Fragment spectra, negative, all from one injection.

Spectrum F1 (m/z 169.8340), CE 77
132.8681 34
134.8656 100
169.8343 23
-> Reads as inorganic or metal-containing ion. This scan alone may not settle the call. Retention 73 s.

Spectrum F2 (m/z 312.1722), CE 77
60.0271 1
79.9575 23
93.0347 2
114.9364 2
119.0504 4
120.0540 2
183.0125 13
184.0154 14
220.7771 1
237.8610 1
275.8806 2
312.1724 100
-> C17H27O3S-; most likely C17H28O3S as [M-H]-. No structure assigned. Likely class: Benzene and substituted derivatives. The selected precursor is its M+1 isotope peak. Retention 79 s.

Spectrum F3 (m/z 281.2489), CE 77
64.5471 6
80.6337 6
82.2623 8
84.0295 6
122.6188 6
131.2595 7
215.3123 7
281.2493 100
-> Tentative composition C18H33O2-. This scan alone may not settle the call. Retention 72 s.

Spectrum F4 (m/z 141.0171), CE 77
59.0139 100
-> The ion is C4H6NaO4-. Another ion of the same compound would help confirm this. Retention 74 s.

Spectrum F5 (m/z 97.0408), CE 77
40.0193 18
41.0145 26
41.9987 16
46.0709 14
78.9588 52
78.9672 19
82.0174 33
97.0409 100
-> Peaks explained: 41.9987 CNO-, 40.0193 C2H2N-. C4H5N2O-; most likely C4H6N2O as [M-H]-. No structure assigned. Retention 75 s.
Chance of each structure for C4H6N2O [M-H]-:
  10% 2-methyl-1H-pyrazol-3-one, Cn1[nH]ccc1=O
  6% 1-methylimidazol-4-ol, Cn1cnc(O)c1
  5% 3-methyl-1H-imidazol-2-one, Cn1cc[nH]c1=O
  79% other

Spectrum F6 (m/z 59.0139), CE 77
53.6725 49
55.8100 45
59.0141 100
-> The ion is C2H3O2-. This scan alone may not settle the call. Retention 80 s.

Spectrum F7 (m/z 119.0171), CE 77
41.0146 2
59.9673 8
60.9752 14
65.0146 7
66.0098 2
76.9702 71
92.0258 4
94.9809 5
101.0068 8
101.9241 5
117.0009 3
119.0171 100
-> Mass differences fit H2O to 101.0068, C3H6 to 76.9702. Formula: undetermined. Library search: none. Retention 79 s.

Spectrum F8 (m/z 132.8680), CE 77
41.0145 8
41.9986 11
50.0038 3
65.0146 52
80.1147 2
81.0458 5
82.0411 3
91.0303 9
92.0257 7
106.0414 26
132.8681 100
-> Formula: undetermined. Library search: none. Retention 77 s.

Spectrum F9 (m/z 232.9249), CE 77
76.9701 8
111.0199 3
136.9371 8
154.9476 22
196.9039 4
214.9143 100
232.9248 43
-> Reads as inorganic or metal-containing ion. Retention 77 s.

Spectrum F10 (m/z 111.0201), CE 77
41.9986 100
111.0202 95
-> The ion is C4H3N2O2-. This scan alone may not settle the call. Retention 73 s.

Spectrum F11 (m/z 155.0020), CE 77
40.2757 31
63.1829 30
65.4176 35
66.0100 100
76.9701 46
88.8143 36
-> Tentative composition C3H7O5S-. This scan alone may not settle the call. Much of the strong signal is not assigned to this ion. Retention 72 s.

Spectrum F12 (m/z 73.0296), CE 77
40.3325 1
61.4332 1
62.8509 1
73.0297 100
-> The ion is C3H5O2-. This scan alone may not settle the call. Retention 75 s.

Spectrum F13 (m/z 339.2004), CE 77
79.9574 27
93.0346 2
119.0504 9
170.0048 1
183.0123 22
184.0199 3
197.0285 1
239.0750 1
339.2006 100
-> Likely calcium adduct ion: CaC13H35N2O3S-. Retention 78 s.

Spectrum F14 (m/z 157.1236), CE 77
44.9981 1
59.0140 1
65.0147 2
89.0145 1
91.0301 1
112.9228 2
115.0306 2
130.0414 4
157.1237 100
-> Peaks explained: 59.0140 C2H3O2-, 44.9981 CHO2-. C9H17O2-; most likely C9H18O2 as [M-H]-. No structure assigned. Retention 77 s.

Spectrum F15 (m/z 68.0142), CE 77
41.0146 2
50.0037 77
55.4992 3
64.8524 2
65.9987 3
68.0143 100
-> Mass differences fit H2O to 50.0037. C3H2NO-; most likely C3H3NO as [M-H]-. No structure assigned. Retention 75 s.
Chance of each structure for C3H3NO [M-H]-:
  10% Propiolamide, C#CC(N)=O
  8% 3-oxopropanenitrile, N#CCC=O
  7% 2-aminocycloprop-2-en-1-one, Nc1cc1=O
  6% Acetyl cyanide, CC(=O)C#N
  69% other

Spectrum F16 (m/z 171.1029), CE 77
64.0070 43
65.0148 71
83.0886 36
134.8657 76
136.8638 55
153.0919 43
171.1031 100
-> Mass differences fit H2O to 153.0919. The ion is C9H15O3-. The spectrum may be mixed. Retention 71 s.

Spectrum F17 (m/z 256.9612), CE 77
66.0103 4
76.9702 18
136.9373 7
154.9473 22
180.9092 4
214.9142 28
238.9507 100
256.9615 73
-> Reads as inorganic or metal-containing ion. Retention 78 s.

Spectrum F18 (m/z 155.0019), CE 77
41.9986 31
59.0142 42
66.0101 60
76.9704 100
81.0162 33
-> Fragment formulas: 76.9704 CHO2S-, 59.0142 C2H3O2-. Tentative composition C3H7O5S-. Retention 80 s.

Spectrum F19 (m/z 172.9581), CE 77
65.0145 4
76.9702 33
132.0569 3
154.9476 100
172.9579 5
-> Mass differences fit H2O to 154.9476. Tentative composition C2H5O5S2-. This scan alone may not settle the call. Retention 77 s.

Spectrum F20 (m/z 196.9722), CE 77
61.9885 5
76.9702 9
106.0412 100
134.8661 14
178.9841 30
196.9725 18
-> Reads as inorganic or metal-containing ion. Retention 73 s.

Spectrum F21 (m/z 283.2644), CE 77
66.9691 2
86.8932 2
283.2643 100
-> The ion is C18H35O2-. This scan alone may not settle the call. Retention 78 s.

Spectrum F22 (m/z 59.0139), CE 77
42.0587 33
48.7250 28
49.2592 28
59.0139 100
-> The ion is C2H3O2-. This scan alone may not settle the call. Retention 76 s.

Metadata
Instrument: Thermo Orbitrap Exploris 240
Run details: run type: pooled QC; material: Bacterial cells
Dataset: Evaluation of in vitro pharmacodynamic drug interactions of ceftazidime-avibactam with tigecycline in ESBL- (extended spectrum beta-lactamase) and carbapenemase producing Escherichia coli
